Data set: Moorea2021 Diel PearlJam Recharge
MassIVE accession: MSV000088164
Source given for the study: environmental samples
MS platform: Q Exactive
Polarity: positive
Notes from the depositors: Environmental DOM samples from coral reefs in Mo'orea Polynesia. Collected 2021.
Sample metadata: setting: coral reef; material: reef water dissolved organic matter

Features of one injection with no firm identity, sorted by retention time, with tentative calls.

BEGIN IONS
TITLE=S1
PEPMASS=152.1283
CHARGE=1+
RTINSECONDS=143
89.0598 100 C4H9O2+ loss of C2H9NO
135.1016 94 C6H15O3+ loss of NH3
117.0911 24 C6H13O2+ loss of H2O + NH3
END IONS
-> Likely 2-(2-Ethoxyethoxy)ethanol, CCOCCOCCO (C6H14O3, [M+NH4]+). Class: Organooxygen compounds.
Ranked candidates for C6H14O3 [M+NH4]+: 2-(2-Ethoxyethoxy)ethanol, CCOCCOCCO (77%); other (23%)

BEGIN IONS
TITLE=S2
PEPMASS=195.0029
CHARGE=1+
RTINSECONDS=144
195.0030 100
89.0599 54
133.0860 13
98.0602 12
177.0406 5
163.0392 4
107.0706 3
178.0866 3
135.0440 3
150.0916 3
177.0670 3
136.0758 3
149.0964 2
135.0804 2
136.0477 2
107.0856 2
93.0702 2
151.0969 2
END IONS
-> Not annotated.

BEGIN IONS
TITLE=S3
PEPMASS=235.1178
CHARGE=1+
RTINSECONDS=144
103.0391 100 C4H7O3+
87.0443 67 C4H7O2+
89.0599 44 C4H9O2+
84.9599 19
197.0126 18
225.0070 15
133.0863 13 C6H13O3+
131.0704 11 C6H11O3+
218.1116 9
121.0860 9 C5H13O3+
103.0753 9 C5H11O2+
217.0978 8
173.0810 6 C8H13O4+ loss of C2H6O2
155.0703 5 C8H11O3+ loss of C2H8O3
147.0653 4 C6H11O4+ loss of C4H8O2
99.0444 4 C5H7O2+
179.0022 4
156.0738 4
END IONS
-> Ion C10H19O6+, likely [M+H]+ of C10H18O6; structure open.

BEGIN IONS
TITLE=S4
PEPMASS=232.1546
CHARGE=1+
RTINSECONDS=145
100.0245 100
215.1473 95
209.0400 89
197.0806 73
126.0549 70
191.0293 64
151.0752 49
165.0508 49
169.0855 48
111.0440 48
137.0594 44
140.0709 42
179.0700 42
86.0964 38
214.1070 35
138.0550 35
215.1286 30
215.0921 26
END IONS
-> Ion formula probably C11H22NO4+. A better scan would help confirm this.

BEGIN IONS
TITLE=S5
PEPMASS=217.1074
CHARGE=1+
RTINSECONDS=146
155.0704 100 C8H11O3+ loss of C2H6O2
173.0811 89 C8H13O4+ loss of C2H4O
217.1079 87 precursor
111.0442 63 C6H7O2+
129.0547 24 C6H9O3+ loss of C4H8O2
83.0493 19 C5H7O+
101.0599 17 C5H9O2+
199.0972 10 C10H15O4+ loss of H2O
89.0598 10 C4H9O2+
189.0658 10
173.0406 5
85.0651 5 C5H9O+
127.0760 5 C7H11O2+ loss of C3H6O3
153.0553 4 C8H9O3+ loss of C2H8O2
191.0511 4
189.0338 4
111.0810 4
81.0703 3
END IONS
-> [M+H]+ of C10H16O5; a weak lead is Lactone G (AA-DEG), O=C1CCCCC(=O)OCCOCCO1 or something close to it.
Ranked candidates for C10H16O5 [M+H]+: Lactone G (AA-DEG), O=C1CCCCC(=O)OCCOCCO1 (42%); other (58%)

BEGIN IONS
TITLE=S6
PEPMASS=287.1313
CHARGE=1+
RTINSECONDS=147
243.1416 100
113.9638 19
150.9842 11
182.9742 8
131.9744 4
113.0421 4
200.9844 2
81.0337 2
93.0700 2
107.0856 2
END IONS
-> Candidate ion formulas, none certain: C14H23O4S+, score 0.10. Losses from the precursor: CO2 to 243.1416.

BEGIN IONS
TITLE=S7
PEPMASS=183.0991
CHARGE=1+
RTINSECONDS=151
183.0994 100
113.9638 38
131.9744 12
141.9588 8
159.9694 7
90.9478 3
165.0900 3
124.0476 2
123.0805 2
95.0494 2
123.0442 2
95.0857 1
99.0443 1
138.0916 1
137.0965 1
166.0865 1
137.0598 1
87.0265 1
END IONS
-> Ion formula probably C6H11N6O+. The call may need more than this one scan.

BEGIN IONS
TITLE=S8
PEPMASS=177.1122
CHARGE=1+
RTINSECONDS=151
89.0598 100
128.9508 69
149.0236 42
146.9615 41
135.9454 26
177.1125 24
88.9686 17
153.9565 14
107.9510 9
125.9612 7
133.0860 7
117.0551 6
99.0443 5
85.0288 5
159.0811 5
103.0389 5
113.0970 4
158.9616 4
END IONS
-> Composition C8H17O4+; not identified further. Much of the strong signal is not assigned to this ion.

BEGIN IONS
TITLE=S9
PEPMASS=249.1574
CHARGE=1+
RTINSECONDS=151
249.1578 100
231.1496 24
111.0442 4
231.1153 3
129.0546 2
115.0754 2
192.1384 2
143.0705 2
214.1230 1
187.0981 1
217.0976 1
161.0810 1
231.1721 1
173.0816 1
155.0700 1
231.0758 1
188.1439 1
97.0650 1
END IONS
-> Composition C12H22N2NaO2+; not identified further. This ion alone may not settle the call.

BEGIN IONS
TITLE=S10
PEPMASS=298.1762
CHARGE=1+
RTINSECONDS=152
235.1081 100 C12H15N2O3+ loss of C2H9NO
186.1128 22 C9H16NO3+
203.0814 21 C11H11N2O2+ loss of C3H13NO2
193.0976 17 C10H13N2O2+
280.1187 15
280.1908 14
168.1015 13 C9H14NO2+
126.0552 13 C6H8NO2+
253.1182 13 C12H17N2O4+ loss of C2H7N
252.1241 12 C13H18NO4+ loss of CH6N2
224.1283 9 C12H18NO3+ loss of C2H6N2O
281.1137 9
262.1081 8
280.0820 8
175.0752 7 C11H11O2+
236.0927 6
236.1288 6 C13H18NO3+ loss of CH6N2O
208.0970 6 C11H14NO3+ loss of C3H10N2O
END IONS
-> Ion formula probably C14H24N3O4+.

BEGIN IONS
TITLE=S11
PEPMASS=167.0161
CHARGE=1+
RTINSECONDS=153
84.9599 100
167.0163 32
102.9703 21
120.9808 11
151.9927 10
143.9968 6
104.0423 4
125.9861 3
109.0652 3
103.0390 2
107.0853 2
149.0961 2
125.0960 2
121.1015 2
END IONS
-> Likely iron adduct ion: FeC7H11O+.

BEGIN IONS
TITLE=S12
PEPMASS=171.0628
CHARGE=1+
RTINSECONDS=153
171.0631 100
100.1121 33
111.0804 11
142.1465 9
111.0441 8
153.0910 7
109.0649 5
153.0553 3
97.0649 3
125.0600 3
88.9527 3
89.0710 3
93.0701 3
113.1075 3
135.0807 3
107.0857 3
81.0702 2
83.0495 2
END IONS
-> Ion formula probably C6H12NaO4+. The call may need more than this one scan.

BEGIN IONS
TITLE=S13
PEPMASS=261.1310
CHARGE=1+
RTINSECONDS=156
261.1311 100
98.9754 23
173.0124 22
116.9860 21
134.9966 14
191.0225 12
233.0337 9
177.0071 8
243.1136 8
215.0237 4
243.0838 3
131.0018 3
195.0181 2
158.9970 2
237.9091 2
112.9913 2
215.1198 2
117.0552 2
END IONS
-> Composition C10H22NaO6+; not identified further. This ion alone may not settle the call.

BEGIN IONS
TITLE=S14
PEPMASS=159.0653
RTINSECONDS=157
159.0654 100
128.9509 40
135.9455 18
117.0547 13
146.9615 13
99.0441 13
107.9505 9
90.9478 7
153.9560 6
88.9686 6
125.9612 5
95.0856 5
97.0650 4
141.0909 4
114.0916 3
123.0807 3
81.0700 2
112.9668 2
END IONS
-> Likely inorganic or metal-containing ion.

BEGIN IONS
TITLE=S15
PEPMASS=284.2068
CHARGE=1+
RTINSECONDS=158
175.0967 100
239.1492 89 C10H23O6+ loss of C2H7N
87.0442 72 C4H7O2+
89.0599 65 C4H9O2+
133.0860 47 C6H13O3+
135.1018 16 C6H15O3+
240.1497 16
151.0970 15 C6H15O4+
117.0548 12 C5H9O3+
185.1284 9
267.1377 8
266.1033 7
103.0390 7 C4H7O3+
131.0703 6 C6H11O3+
223.1228 6
234.0403 5
193.1073 5
99.0442 5 C5H7O2+
END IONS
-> Ion C12H30NO6+, likely [M+NH4]+ of C12H26O6; structure open. A better scan would help confirm this.

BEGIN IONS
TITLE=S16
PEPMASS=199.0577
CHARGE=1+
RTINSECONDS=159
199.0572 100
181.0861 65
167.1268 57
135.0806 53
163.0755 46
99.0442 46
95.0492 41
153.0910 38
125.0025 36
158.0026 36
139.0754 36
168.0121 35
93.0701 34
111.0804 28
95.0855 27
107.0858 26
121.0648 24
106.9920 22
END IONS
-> Fragments with one fitting formula: 99.0442 C5H7O2+.

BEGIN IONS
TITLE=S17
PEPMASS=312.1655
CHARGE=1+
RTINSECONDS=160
103.0391 100 C4H7O3+
221.1022 98 C9H17O6+ loss of C3H9NO2
175.0966 76 C8H15O4+
87.0442 60 C4H7O2+
294.0977 47
103.0755 36 C5H11O2+
295.1293 35
267.1075 34 C10H19O8+ loss of C2H7N
294.1355 31
147.0652 29 C6H11O4+
248.0918 22
191.0911 22 C8H15O5+
89.0596 18 C4H9O2+
119.0700 18 C5H11O3+
266.1022 18
267.1331 18
163.0962 17 C7H15O4+
266.1400 16
END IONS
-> Ion C12H26NO8+, likely [M+NH4]+ of C12H22O8; structure open. A better scan would help confirm this.

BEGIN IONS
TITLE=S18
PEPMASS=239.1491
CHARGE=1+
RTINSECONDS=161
89.0599 100 C4H9O2+
133.0860 44 C6H13O3+
105.0336 11 C7H5O+
163.0755 10
221.1304 5
177.1124 4
151.0973 3
195.1224 2
END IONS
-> Tentatively pentaethylene glycol, OCCOCCOCCOCCOCCO (C10H22O6, [M+H]+).
Ranked candidates for C10H22O6 [M+H]+: pentaethylene glycol, OCCOCCOCCOCCOCCO (70%); other (30%)

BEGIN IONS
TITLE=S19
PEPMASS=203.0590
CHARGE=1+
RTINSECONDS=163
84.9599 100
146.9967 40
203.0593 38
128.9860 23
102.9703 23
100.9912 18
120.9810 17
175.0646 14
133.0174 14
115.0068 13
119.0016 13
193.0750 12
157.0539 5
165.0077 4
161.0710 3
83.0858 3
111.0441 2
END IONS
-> Likely calcium adduct ion: CaC7H15O4+.

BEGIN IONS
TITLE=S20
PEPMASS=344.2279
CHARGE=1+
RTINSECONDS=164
87.0442 100 C4H7O2+
175.0967 39 C8H15O4+
316.1085 25
114.0915 25
309.0984 17
263.1485 15 C12H23O6+ loss of C2H11NO2
327.1088 13
291.0881 8
131.0706 8 C6H11O3+
263.0930 7
326.1235 6
326.0882 5
217.0855 5
231.0185 5
177.0926 5
123.1040 5
309.1313 4
89.0597 4 C4H9O2+
END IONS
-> Ion formula probably C14H34NO8+.

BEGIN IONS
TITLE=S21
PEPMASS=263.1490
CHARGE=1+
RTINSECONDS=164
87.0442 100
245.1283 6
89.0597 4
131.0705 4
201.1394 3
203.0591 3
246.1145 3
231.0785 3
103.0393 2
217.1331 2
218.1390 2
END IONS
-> Candidate ion formulas, none certain: C12H23O6+, score 0.57. The first would be C12H22O6 as [M+H]+. Fragments with one fitting formula: 87.0442 C4H7O2+.

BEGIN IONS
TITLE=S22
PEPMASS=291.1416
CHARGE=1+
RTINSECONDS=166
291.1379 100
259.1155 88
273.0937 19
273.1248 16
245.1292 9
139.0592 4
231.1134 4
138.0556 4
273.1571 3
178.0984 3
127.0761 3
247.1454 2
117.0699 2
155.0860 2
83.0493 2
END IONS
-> Candidate ion formulas, none certain: C17H23O2S+, score 0.23. Losses from the precursor: CH4O to 259.1155.

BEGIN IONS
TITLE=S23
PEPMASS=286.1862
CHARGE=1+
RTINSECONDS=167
87.0443 100 C4H7O2+
219.1230 26 C10H19O5+ loss of CH9NO2
131.0704 19 C6H11O3+
237.1335 7 C10H21O6+ loss of CH7NO
END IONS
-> Ion C11H28NO7+, likely [M+NH4]+ of C11H24O7; structure open.
Ranked candidates for C11H24O7 [M+NH4]+: COC(O)COCCOCCOCCOCCO (15%); other (85%)

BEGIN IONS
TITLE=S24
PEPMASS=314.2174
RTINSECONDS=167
89.0599 100 C4H9O2+
87.0443 87 C4H7O2+
177.1122 51
103.0391 42 C4H7O3+
219.1227 34 C10H19O5+ loss of C3H13NO2
195.1227 33 C8H19O5+
133.0860 33 C6H13O3+
129.0548 32 C6H9O3+
114.0915 31
279.1472 28
296.1140 24
261.1341 18
131.0703 18 C6H11O3+
85.0287 16 C4H5O2+
237.1330 13 C10H21O6+ loss of C3H11NO
250.1070 12
279.0869 12
152.0575 11
END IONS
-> Ion formula probably C13H32NO7+. The call may need more than this one scan.

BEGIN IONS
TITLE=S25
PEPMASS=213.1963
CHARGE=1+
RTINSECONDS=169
213.1964 100 precursor
145.1337 22 C7H17N2O+ loss of C5H8
100.1122 21 C6H14N+
100.0758 10 C5H10NO+
114.0915 8 C6H12NO+ loss of C6H13N
195.1493 8
83.0857 6 C6H11+
128.1069 6 C7H14NO+ loss of C5H11N
177.0912 3
117.1389 2 C6H17N2+ loss of C6H8O
195.1009 2
142.0501 2
107.0855 2 C8H11+
168.1018 2
167.0703 2
135.0805 1
88.0759 1 C4H10NO+
121.0648 1
END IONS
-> Ion formula probably C12H25N2O+.
